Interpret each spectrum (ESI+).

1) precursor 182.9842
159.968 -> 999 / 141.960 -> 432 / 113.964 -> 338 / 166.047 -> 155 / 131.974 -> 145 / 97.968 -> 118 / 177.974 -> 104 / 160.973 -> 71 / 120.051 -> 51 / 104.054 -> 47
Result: Reads as inorganic or metal-containing ion. RT = 44 s

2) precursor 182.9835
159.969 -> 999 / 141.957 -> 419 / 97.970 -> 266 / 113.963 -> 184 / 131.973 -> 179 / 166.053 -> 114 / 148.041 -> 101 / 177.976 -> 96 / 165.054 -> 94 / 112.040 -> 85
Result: Reads as inorganic or metal-containing ion. RT = 46 s

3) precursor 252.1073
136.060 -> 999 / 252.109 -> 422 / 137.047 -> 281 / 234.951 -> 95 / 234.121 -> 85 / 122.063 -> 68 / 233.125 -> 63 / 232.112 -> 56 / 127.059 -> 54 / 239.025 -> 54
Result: C10H14N5O3+; most likely C10H13N5O3 as [M+H]+. No structure assigned. A better scan would help confirm this. RT = 52 s.
Ranked candidates for C10H13N5O3 [M+H]+: cordycepin, Nc1ncnc2c1ncn2C1OC(CO)CC1O (23%); other (77%)
Fragment ions: 127.059 = C4H7N4O+; 136.060 = C5H6N5+; 252.109 = C10H14N5O3+ (precursor)

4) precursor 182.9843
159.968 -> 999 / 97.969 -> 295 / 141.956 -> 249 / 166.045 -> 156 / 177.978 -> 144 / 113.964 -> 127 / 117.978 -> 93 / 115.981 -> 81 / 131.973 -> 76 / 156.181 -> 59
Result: Reads as inorganic or metal-containing ion. RT = 51 s

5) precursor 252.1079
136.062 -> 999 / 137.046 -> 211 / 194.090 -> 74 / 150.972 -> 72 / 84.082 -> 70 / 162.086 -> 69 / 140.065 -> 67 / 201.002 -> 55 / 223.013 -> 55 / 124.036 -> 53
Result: Best ion formula, uncertain: C10H14N5O3+. RT = 47 s.
Ranked candidates for C10H13N5O3 [M+H]+: cordycepin, Nc1ncnc2c1ncn2C1OC(CO)CC1O (26%); other (74%)
Fragment ions: 137.046 = C5H5N4O+; 194.090 = C9H12N3O2+

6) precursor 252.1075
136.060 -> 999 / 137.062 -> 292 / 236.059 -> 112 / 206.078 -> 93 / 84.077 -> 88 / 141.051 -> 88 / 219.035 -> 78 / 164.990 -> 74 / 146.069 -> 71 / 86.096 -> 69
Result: C10H14N5O3+; most likely C10H13N5O3 as [M+H]+. No structure assigned. A better scan would help confirm this. RT = 53 s.
Ranked candidates for C10H13N5O3 [M+H]+: cordycepin, Nc1ncnc2c1ncn2C1OC(CO)CC1O (9%); Oxetanocin A, Nc1ncnc2c1ncn2C1OC(CO)C1CO (3%); other (88%)
Fragment ions: 136.060 = C5H6N5+; 146.069 = C8H8N3+

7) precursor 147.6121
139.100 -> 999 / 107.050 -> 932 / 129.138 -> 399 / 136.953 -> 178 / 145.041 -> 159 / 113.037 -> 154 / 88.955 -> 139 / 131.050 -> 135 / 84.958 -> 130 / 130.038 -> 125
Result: Not annotated. RT = 60 s

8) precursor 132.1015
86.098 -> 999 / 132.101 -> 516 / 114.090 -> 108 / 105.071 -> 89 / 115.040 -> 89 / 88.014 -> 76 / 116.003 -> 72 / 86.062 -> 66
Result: C6H14NO2+; most likely C6H13NO2 as [M+H]+. No structure assigned. RT = 53 s

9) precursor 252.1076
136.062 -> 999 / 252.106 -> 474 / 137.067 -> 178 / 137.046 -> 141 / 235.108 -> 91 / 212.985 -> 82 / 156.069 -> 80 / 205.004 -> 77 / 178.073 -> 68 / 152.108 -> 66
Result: C10H14N5O3+; most likely C10H13N5O3 as [M+H]+. No structure assigned. RT = 48 s.
Ranked candidates for C10H13N5O3 [M+H]+: cordycepin, Nc1ncnc2c1ncn2C1OC(CO)CC1O (26%); other (74%)
Fragment ions: 136.062 = C5H6N5+; 252.106 = C10H14N5O3+ (precursor)

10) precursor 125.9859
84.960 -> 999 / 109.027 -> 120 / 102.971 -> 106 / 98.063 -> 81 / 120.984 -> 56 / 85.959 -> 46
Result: Likely calcium adduct ion: CaC3H4NO2+. RT = 41 s

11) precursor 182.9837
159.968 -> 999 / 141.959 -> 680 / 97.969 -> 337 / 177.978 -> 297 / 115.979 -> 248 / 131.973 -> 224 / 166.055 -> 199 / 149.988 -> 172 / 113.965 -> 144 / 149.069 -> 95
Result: Reads as inorganic or metal-containing ion. RT = 53 s

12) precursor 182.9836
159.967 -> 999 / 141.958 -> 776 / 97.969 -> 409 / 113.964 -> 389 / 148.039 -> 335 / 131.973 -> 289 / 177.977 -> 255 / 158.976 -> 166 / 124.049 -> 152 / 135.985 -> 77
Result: Reads as inorganic or metal-containing ion. RT = 55 s

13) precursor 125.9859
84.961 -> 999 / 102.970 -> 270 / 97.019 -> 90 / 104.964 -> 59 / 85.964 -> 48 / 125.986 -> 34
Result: Best ion formula, uncertain: C3H6Cl2N+. A better scan would help confirm this. RT = 60 s.
Fragment ions: 84.961 = CH3Cl2+; 125.986 = C3H6Cl2N+ (precursor)

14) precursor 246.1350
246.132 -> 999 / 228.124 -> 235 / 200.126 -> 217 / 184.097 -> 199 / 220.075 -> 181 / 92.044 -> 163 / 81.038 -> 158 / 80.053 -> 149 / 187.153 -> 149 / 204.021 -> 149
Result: Best ion formula, uncertain: C11H20NO5+. A better scan would help confirm this. RT = 49 s

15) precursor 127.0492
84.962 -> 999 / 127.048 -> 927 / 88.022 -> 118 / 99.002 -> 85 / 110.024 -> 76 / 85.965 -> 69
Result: Ion formula C5H7N2O2+; adduct and structure open. A better scan would help confirm this. Some main peaks are unassigned, so the spectrum may be mixed. RT = 42 s

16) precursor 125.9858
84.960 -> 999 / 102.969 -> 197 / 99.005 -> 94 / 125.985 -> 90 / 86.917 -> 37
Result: Best ion formula, uncertain: C3H6Cl2N+. A better scan would help confirm this. RT = 37 s.
Fragment ions: 84.960 = CH3Cl2+; 125.985 = C3H6Cl2N+ (precursor)

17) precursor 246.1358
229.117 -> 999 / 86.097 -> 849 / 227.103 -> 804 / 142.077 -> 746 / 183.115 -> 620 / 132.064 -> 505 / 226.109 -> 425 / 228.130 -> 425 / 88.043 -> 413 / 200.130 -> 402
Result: Neutral losses: CH2O2 to 200.130. Fragments with one fitting formula: 86.097 C5H12N+. Often a marker: 86.097 (leucine or isoleucine immonium); isomers are possible. RT = 41 s

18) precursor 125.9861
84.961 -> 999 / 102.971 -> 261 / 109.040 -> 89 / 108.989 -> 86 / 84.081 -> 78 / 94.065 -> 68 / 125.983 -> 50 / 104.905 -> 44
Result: Best ion formula, uncertain: C3H6Cl2N+. A better scan would help confirm this. RT = 51 s.
Fragment ions: 84.961 = CH3Cl2+

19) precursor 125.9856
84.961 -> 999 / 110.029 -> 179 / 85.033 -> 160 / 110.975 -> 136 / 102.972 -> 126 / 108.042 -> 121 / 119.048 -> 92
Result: Reads as inorganic or metal-containing ion. RT = 39 s

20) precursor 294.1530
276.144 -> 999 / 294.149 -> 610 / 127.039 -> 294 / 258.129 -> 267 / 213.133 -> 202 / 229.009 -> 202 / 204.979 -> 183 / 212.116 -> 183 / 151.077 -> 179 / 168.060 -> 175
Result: Neutral losses: H2O to 276.144. RT = 40 s

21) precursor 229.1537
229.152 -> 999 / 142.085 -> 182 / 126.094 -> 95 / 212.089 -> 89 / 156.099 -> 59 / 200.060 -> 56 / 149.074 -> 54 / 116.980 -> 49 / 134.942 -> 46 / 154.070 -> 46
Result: Best ion formula, uncertain: C11H21N2O3+. A better scan would help confirm this. RT = 61 s

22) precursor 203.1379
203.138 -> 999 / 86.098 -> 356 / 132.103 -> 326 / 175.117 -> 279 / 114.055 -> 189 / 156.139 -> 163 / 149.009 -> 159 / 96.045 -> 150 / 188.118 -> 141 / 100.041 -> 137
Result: Ion formula C9H19N2O3+; adduct and structure open. A better scan would help confirm this. RT = 56 s

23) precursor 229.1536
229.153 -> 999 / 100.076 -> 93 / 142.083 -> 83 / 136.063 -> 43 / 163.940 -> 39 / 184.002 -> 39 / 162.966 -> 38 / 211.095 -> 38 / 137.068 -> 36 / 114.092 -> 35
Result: Best ion formula, uncertain: C11H21N2O3+. Another ion of the same compound would help confirm this. RT = 36 s

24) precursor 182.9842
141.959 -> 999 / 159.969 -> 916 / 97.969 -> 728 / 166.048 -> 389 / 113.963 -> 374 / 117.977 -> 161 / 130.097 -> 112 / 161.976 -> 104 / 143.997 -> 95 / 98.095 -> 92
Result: Reads as inorganic or metal-containing ion. RT = 54 s

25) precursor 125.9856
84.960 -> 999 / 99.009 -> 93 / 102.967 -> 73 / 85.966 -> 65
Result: Reads as inorganic or metal-containing ion. RT = 49 s

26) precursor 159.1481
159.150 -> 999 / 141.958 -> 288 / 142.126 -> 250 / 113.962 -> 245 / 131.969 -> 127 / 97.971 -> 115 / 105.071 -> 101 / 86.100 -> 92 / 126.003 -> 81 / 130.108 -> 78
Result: Ion formula C8H19N2O+; adduct and structure open. A better scan would help confirm this. Some main peaks are unassigned, so the spectrum may be mixed. RT = 43 s

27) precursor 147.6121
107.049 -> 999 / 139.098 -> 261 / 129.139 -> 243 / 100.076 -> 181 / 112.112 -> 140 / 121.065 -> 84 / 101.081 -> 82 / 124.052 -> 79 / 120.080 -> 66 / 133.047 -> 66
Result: Unknown. RT = 61 s

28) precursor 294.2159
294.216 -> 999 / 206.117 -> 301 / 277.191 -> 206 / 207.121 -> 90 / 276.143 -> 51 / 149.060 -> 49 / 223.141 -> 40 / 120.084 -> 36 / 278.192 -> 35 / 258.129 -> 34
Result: C16H28N3O2+; most likely C16H27N3O2 as [M+H]+. No structure assigned. RT = 63 s.
Fragment ions: 149.060 = C9H9O2+; 206.117 = C12H16NO2+; 223.141 = C12H19N2O2+; 277.191 = C16H25N2O2+; 294.216 = C16H28N3O2+ (precursor)

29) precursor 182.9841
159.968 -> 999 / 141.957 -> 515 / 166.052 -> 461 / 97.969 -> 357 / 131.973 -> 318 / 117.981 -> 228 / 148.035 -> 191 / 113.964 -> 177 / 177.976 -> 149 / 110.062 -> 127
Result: Reads as inorganic or metal-containing ion. RT = 57 s

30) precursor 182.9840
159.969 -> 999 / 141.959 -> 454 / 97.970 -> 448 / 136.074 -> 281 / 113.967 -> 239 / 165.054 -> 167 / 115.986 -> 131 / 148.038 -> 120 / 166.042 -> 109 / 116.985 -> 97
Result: Reads as inorganic or metal-containing ion. A better scan would help confirm this. RT = 47 s

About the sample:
Species: Mus musculus
Acquired on: maXis
Antibiotics: none
Extract: ethanol-water (9:1)
Strain: C57Bl/6
Method: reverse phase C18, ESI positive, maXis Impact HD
Treatment: normal chow diet
Material: feces
Genotype: Iga knockout
Time: 2 months
Health: no IgA
Project: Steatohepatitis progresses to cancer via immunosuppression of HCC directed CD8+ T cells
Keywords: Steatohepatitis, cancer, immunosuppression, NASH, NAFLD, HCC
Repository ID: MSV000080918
